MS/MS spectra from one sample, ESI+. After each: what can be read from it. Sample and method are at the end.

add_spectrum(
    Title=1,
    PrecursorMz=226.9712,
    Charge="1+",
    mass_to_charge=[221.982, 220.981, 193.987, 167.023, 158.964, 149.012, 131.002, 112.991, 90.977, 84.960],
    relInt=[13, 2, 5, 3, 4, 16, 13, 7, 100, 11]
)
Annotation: Likely inorganic or metal-containing ion. RT = 54 s

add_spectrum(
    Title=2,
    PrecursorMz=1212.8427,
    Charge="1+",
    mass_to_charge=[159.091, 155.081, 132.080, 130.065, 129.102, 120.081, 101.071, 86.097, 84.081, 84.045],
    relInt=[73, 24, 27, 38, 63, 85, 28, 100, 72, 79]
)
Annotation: Small ions: 130.065 C9H8N+, 129.102 C6H13N2O+, 120.081 C8H10N+, 101.071 C4H9N2O+, 86.097 C5H12N+, 84.081 C5H10N+, 84.045 C4H6NO+. Commonly read as 130.065 (indole methylene), 120.081 (phenylalanine immonium), 86.097 (leucine or isoleucine immonium), though other structures fit. RT = 45 s

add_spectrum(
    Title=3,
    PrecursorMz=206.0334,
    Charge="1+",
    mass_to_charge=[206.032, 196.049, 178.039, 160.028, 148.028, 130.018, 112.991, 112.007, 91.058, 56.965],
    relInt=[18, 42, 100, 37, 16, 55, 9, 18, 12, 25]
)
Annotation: Likely calcium adduct ion: CaC5H12NO5+. RT = 51 s

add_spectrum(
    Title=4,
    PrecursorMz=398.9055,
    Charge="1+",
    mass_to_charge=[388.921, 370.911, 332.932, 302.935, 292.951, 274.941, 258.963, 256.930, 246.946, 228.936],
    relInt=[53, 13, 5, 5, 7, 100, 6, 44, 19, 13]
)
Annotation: Likely inorganic or metal-containing ion. RT = 54 s

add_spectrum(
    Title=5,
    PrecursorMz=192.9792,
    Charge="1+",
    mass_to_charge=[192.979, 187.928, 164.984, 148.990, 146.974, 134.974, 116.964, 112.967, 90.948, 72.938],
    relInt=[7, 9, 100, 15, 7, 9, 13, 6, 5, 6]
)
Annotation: Likely inorganic or metal-containing ion. RT = 37 s

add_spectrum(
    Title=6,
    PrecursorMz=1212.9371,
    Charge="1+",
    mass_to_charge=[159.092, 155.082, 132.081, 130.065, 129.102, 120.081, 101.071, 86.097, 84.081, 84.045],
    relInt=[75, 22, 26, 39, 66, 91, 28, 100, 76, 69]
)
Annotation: Small ions: 155.082 C7H11N2O2+, 132.081 C9H10N+, 130.065 C9H8N+, 129.102 C6H13N2O+, 120.081 C8H10N+, 101.071 C4H9N2O+, 86.097 C5H12N+, 84.081 C5H10N+, 84.045 C4H6NO+. Commonly read as 130.065 (indole methylene), 120.081 (phenylalanine immonium), 86.097 (leucine or isoleucine immonium), though other structures fit. RT = 32 s

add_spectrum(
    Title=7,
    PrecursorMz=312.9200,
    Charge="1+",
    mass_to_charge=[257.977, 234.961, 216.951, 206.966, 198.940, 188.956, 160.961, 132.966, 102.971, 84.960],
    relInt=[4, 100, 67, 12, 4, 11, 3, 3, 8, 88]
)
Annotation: Likely inorganic or metal-containing ion. RT = 53 s

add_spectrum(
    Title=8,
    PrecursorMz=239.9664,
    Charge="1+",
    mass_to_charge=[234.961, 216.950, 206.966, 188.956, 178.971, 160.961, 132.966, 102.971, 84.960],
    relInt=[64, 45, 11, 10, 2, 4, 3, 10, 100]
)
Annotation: Likely inorganic or metal-containing ion. RT = 54 s

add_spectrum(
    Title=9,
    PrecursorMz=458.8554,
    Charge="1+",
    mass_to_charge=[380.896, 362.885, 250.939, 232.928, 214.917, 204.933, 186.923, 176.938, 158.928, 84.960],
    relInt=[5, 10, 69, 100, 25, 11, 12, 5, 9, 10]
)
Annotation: Likely inorganic or metal-containing ion. RT = 54 s

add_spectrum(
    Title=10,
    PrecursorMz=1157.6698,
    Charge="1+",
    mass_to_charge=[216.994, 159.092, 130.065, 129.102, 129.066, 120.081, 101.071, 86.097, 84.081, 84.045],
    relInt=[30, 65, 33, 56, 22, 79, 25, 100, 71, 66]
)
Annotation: Small ions: 130.065 C9H8N+, 129.102 C6H13N2O+, 120.081 C8H10N+, 101.071 C4H9N2O+, 86.097 C5H12N+, 84.081 C5H10N+, 84.045 C4H6NO+. Commonly read as 130.065 (indole methylene), 120.081 (phenylalanine immonium), 86.097 (leucine or isoleucine immonium), though other structures fit. RT = 47 s

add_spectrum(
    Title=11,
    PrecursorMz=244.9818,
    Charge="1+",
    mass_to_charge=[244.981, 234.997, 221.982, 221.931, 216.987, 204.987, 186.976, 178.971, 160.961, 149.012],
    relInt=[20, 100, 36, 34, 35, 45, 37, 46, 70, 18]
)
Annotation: Likely inorganic or metal-containing ion. RT = 52 s

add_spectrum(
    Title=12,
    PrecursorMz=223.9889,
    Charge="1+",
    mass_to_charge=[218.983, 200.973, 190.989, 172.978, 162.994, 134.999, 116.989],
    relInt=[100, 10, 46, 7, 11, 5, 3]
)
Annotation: Likely metal adduct ion. RT = 52 s

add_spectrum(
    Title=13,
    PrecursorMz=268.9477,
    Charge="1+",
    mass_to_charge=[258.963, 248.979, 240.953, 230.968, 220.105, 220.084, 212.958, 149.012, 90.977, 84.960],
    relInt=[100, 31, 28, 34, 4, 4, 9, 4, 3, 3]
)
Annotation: Likely inorganic or metal-containing ion. RT = 55 s

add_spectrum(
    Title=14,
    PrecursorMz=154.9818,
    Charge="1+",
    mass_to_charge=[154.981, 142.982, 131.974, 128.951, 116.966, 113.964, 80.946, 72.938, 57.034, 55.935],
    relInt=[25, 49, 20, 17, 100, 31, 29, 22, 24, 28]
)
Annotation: Likely inorganic or metal-containing ion. RT = 48 s

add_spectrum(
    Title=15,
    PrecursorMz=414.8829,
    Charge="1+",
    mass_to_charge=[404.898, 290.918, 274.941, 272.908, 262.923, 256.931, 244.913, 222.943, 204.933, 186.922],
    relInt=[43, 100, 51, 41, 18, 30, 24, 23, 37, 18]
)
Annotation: Likely inorganic or metal-containing ion. RT = 55 s

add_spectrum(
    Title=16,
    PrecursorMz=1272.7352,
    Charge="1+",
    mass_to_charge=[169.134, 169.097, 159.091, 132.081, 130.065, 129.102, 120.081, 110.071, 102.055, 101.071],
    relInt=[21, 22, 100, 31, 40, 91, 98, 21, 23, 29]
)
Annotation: Small ions: 169.134 C9H17N2O+, 169.097 C8H13N2O2+, 132.081 C9H10N+, 130.065 C9H8N+, 129.102 C6H13N2O+, 120.081 C8H10N+, 110.071 C5H8N3+, 102.055 C4H8NO2+, 101.071 C4H9N2O+. Commonly read as 130.065 (indole methylene), 120.081 (phenylalanine immonium), 110.071 (histidine immonium), though other structures fit. RT = 44 s

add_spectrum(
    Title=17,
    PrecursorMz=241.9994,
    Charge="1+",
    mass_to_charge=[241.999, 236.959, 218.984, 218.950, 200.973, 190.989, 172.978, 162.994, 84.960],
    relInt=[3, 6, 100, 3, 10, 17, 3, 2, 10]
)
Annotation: Likely inorganic or metal-containing ion. RT = 53 s

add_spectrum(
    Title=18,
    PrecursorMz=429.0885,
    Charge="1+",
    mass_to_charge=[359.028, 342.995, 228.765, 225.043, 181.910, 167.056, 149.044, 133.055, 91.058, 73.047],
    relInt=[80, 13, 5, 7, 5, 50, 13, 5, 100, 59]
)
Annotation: Likely siloxane background ion. RT = 48 s

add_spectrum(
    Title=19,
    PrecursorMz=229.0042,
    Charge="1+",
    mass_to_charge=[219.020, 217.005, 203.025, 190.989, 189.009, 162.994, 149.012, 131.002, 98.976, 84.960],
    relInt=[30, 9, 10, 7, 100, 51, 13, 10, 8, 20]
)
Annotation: Likely calcium adduct ion: CaC10H7NO3+. RT = 53 s

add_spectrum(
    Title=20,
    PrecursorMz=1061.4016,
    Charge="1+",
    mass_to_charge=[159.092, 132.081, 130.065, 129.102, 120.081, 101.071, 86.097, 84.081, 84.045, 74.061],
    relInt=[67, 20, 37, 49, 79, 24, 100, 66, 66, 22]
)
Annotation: Small ions: 159.092 C10H11N2+, 132.081 C9H10N+, 130.065 C9H8N+, 129.102 C6H13N2O+, 120.081 C8H10N+, 101.071 C4H9N2O+, 86.097 C5H12N+, 84.081 C5H10N+, 84.045 C4H6NO+, 74.061 C3H8NO+. Commonly read as 159.092 (tryptophan immonium), 130.065 (indole methylene), 120.081 (phenylalanine immonium), though other structures fit. RT = 34 s

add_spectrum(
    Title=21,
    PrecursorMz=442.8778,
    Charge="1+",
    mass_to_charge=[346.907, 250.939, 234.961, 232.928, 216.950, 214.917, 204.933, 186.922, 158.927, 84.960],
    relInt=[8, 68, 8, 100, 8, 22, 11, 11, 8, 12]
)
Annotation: Likely inorganic or metal-containing ion. RT = 54 s

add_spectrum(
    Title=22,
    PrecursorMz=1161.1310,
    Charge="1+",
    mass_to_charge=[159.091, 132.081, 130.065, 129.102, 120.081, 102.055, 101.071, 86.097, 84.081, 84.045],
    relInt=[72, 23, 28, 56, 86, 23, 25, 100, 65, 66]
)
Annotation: Small ions: 132.081 C9H10N+, 130.065 C9H8N+, 129.102 C6H13N2O+, 120.081 C8H10N+, 102.055 C4H8NO2+, 101.071 C4H9N2O+, 86.097 C5H12N+, 84.081 C5H10N+, 84.045 C4H6NO+. Commonly read as 130.065 (indole methylene), 120.081 (phenylalanine immonium), 86.097 (leucine or isoleucine immonium), though other structures fit. RT = 40 s

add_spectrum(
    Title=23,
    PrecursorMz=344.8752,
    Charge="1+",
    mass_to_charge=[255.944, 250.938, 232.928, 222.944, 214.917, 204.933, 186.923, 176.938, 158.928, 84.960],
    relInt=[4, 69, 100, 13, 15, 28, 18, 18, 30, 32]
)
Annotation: Likely inorganic or metal-containing ion. RT = 56 s

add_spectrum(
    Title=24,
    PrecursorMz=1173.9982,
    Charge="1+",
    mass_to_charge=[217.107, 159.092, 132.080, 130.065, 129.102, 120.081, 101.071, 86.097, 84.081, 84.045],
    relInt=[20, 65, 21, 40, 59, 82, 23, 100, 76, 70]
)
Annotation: Small ions: 130.065 C9H8N+, 129.102 C6H13N2O+, 120.081 C8H10N+, 101.071 C4H9N2O+, 86.097 C5H12N+, 84.081 C5H10N+, 84.045 C4H6NO+. Commonly read as 130.065 (indole methylene), 120.081 (phenylalanine immonium), 86.097 (leucine or isoleucine immonium), though other structures fit. RT = 26 s

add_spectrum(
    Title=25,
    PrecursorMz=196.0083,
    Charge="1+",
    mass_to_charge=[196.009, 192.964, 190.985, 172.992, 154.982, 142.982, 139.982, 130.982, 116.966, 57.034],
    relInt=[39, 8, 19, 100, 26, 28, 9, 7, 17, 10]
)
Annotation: Likely inorganic or metal-containing ion. RT = 48 s

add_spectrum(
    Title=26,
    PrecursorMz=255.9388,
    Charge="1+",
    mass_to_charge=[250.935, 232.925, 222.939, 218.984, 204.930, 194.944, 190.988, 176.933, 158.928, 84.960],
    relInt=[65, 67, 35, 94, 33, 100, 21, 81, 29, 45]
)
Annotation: Likely inorganic or metal-containing ion. RT = 51 s

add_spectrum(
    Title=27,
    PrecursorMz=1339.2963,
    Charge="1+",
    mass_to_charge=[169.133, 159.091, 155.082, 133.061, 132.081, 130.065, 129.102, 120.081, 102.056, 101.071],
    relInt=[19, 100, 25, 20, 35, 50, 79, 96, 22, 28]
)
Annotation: Small ions: 169.133 C9H17N2O+, 155.082 C7H11N2O2+, 132.081 C9H10N+, 130.065 C9H8N+, 129.102 C6H13N2O+, 120.081 C8H10N+, 102.056 C4H8NO2+, 101.071 C4H9N2O+. Commonly read as 130.065 (indole methylene), 120.081 (phenylalanine immonium), though other structures fit. RT = 33 s

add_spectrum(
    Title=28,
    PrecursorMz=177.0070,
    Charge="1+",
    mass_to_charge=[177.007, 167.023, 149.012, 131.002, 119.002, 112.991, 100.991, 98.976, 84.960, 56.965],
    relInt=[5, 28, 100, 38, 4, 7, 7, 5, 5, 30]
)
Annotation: Likely calcium adduct ion: CaC4H9O5+. RT = 52 s

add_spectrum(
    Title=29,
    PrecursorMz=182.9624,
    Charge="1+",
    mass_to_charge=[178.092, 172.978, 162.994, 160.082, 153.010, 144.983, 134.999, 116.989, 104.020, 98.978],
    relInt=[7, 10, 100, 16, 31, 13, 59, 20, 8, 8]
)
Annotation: Likely inorganic or metal-containing ion. RT = 51 s

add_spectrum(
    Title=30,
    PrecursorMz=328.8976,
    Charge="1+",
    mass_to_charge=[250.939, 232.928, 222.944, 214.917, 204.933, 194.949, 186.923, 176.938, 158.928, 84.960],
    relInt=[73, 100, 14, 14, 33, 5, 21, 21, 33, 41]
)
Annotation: Likely inorganic or metal-containing ion. RT = 52 s

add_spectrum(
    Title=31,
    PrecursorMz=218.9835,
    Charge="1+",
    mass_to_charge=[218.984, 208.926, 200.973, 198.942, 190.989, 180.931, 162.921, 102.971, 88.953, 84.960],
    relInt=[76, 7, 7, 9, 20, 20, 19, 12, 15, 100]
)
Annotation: Likely inorganic or metal-containing ion. RT = 52 s

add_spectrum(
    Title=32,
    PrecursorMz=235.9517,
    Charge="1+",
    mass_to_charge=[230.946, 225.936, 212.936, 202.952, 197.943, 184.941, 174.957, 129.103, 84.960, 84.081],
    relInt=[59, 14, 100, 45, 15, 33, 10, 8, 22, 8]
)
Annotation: Likely inorganic or metal-containing ion. RT = 51 s

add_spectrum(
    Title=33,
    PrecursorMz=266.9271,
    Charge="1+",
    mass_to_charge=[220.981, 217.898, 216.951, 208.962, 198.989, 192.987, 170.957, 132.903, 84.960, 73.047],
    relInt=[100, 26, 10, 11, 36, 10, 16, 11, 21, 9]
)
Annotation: Likely inorganic or metal-containing ion. RT = 55 s

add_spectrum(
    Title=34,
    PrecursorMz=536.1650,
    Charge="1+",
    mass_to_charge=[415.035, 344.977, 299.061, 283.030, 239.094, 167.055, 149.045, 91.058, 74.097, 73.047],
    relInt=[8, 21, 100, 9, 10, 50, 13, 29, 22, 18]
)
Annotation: Likely siloxane background ion. RT = 36 s

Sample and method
Species: Rivularia sp.
Mass spectrometer: Q Exactive HF
Study design: Method validation of native metabolomics, where chymotrypsin is infused post-column to detect protein-small molecule binding. Runs include a cyanobacterial crude extract, blanks, QC and standards or purified compounds tested for binding.
Material: cyanobacterial biofilm crude extract
Title: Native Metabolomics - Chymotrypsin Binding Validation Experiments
